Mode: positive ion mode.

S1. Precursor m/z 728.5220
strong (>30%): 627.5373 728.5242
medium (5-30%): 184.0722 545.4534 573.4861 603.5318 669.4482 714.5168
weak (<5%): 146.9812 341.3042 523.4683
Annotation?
Precursor loses C3H9N to 669.4482. Ranked ion formulas (unconfirmed): C38H76NNaO8P+, score 0.57. Top candidate: [M+Na]+ of C38H76NO8P. Under C38H76NNaO8P+: main product ions: 669.4482 C35H67NaO8P+, 603.5318 C37H72NaO4+, 341.3042 C21H41O3+, 146.9812 C2H5NaO4P+. Eluted at 5.9 min.

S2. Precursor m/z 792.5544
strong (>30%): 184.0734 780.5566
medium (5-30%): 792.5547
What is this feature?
C45H79NO8P+; most likely C45H78NO8P as [M+H]+. No structure assigned. Likely class: Glycerophospholipids. Eluted at 5.6 min.
Peak assignments: 184.0734 C5H15NO4P+ | 792.5547 precursor

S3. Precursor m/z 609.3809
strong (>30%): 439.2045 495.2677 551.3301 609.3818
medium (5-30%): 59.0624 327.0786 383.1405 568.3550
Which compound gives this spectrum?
Tentative composition C36H54N2O4P+. Another ion of the same compound would help confirm this. Eluted at 5.6 min.
Peak assignments: 383.1405 C22H24O4P+ | 439.2045 C26H32O4P+ | 551.3301 C34H48O4P+ | 568.3550 C34H51NO4P+ | 609.3818 precursor

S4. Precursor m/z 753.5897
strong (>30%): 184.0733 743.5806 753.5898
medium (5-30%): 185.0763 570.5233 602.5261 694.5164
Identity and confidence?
Tentative composition C43H82N2O6P+. Eluted at 6.5 min.
Peak assignments: 184.0733 C5H15NO4P+ | 570.5233 C38H68NO2+ | 694.5164 C40H73NO6P+ | 753.5898 precursor

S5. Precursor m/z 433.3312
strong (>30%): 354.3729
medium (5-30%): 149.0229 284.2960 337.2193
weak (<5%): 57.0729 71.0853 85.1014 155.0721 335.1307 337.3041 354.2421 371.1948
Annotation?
Tentative composition C27H45O4+. The call may need more than this one scan. Much of the strong signal is not assigned to this ion. Eluted at 5.0 min.

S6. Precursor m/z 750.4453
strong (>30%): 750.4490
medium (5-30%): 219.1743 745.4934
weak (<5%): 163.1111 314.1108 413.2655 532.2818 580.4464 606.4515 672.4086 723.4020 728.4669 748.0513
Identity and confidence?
Tentative composition C44H61N3NaO6+. Eluted at 4.2 min.

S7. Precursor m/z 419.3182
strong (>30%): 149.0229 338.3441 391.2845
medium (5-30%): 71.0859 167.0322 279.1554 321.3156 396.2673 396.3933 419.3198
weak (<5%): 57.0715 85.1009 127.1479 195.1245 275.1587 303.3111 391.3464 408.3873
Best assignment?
Tentatively Diisononyl phthalate, CC(C)CCCCCCOC(=O)c1ccccc1C(=O)OCCCCCCC(C)C or a related isomer (C26H42O4, [M+H]+). Likely class: Benzene and substituted derivatives. This scan alone may not settle the call. Eluted at 4.5 min.
Possible structures for C26H42O4 [M+H]+ (probability): Diisononyl phthalate, CC(C)CCCCCCOC(=O)c1ccccc1C(=O)OCCCCCCC(C)C 65% | Bis(3,5,5-trimethylhexyl) phthalate, CC(CCOC(=O)c1ccccc1C(=O)OCCC(C)CC(C)(C)C)CC(C)(C)C 6% | other 29%
Peak assignments: 71.0859 C5H11+ | 149.0229 C8H5O3+ | 321.3156 C22H41O+ | 391.2845 C24H39O4+ | 419.3198 precursor

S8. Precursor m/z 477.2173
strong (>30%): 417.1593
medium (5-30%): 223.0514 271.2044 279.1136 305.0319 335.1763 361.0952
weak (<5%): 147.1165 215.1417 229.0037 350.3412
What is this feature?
Ranked ion formulas (unconfirmed): C22H39O7P2+, score 0.20. Eluted at 4.6 min.

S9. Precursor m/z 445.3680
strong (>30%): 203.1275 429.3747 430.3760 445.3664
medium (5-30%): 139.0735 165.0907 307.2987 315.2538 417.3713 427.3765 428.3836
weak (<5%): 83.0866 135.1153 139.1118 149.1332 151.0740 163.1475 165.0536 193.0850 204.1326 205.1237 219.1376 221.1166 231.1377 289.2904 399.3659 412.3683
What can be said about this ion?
Tentative composition C29H49O3+. The call may need more than this one scan. Much of the strong signal is not assigned to this ion. Eluted at 5.5 min.

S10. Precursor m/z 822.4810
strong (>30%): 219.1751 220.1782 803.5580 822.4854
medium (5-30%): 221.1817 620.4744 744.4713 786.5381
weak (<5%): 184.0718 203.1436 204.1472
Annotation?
Tentative composition C48H69KN3O6+. Another ion of the same compound would help confirm this. Eluted at 5.7 min.
Peak assignments: 219.1751 C15H23O+ | 822.4854 precursor

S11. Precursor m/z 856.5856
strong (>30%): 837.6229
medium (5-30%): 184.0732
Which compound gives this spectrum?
Tentative composition C48H84NNaO8P+. Much of the strong signal is not assigned to this ion. Eluted at 6.7 min.

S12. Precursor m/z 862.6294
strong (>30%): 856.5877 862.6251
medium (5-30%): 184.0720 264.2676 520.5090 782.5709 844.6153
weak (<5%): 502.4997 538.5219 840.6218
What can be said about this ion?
Ion formula C46H88NO13+; adduct and structure open. Eluted at 5.9 min.

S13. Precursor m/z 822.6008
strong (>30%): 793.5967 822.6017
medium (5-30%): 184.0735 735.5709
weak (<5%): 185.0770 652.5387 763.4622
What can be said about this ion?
Tentative composition C47H85NO8P+. Eluted at 6.4 min.
Peak assignments: 184.0735 C5H15NO4P+ | 793.5967 C46H84NO7P+• | 822.6017 precursor

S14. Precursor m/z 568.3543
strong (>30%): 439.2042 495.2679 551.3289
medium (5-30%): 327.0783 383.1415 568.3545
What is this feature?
C34H51NO4P+; most likely C34H47O4P as [M+NH4]+. No structure assigned. Eluted at 5.6 min.
Possible structures for C34H47O4P [M+NH4]+ (probability): bis(2,4-ditert-butylphenyl) phenyl phosphate, CC(C)(C)c1ccc(OP(=O)(Oc2ccccc2)Oc2ccc(C(C)(C)C)cc2C(C)(C)C)c(C(C)(C)C)c1 22% | CC(C)(C)c1ccc(OP(=O)(Oc2ccc(C(C)(C)C)cc2)Oc2ccc(C(C)(C)C)cc2C(C)(C)C)cc1 (in silico) 12% | other 66%
Peak assignments: 327.0783 C18H16O4P+ | 383.1415 C22H24O4P+ | 439.2042 C26H32O4P+ | 495.2679 C30H40O4P+ | 551.3289 C34H48O4P+ | 568.3545 precursor

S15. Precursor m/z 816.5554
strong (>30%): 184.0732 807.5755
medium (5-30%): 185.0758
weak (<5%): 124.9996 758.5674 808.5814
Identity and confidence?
Ion formula C45H80NNaO8P+; adduct and structure open. Another ion of the same compound would help confirm this. Much of the strong signal is not assigned to this ion. Eluted at 6.0 min.

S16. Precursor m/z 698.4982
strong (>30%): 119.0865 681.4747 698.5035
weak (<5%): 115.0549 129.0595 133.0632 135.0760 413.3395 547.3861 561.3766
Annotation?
Tentative composition C42H68NO7+. Eluted at 6.1 min.
Possible structures for C42H64O7 [M+NH4]+ (probability): CCCCCCCCCCCCCCCCCC(=O)OCC(O)C1OC(c2ccc(C)c(C)c2)OC2COC(c3ccc(C)c(C)c3)OC21 14% | other 86%
Peak assignments: 681.4747 C42H65O7+ | 698.5035 precursor

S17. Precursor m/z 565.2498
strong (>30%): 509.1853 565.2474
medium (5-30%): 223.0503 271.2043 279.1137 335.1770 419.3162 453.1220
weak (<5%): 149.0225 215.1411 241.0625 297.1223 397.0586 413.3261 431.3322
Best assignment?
Tentative composition C29H43O7P2+. Eluted at 4.6 min.
Peak assignments: 149.0225 C8H5O3+ | 241.0625 C11H14O4P+ | 271.2043 C19H27O+ | 279.1137 C15H20O3P+ | 397.0586 C17H19O7P2+ | 419.3162 C26H43O4+ | 453.1220 C21H27O7P2+ | 509.1853 C25H35O7P2+ | 565.2474 precursor

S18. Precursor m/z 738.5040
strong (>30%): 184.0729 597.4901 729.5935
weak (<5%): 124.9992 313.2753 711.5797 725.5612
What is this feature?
Tentative composition C41H73NO8P+. Eluted at 5.9 min.
Peak assignments: 184.0729 C5H15NO4P+ | 597.4901 C39H65O4+

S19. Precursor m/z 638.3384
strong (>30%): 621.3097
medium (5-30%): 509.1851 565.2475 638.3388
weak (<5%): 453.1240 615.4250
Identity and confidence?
Tentative composition C33H54NO7P2+. Eluted at 4.9 min.
Possible structures for C33H50O7P2 [M+NH4]+ (probability): CC(C)(C)c1ccc(OP2OCC3(CO2)COP(=O)(Oc2ccc(C(C)(C)C)cc2C(C)(C)C)OC3)c(C(C)(C)C)c1 39% | other 61%
Peak assignments: 509.1851 C25H35O7P2+ | 565.2475 C29H43O7P2+ | 621.3097 C33H51O7P2+ | 638.3388 precursor

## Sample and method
Method: QTOF positive mode
Run type: pooled QC
Study: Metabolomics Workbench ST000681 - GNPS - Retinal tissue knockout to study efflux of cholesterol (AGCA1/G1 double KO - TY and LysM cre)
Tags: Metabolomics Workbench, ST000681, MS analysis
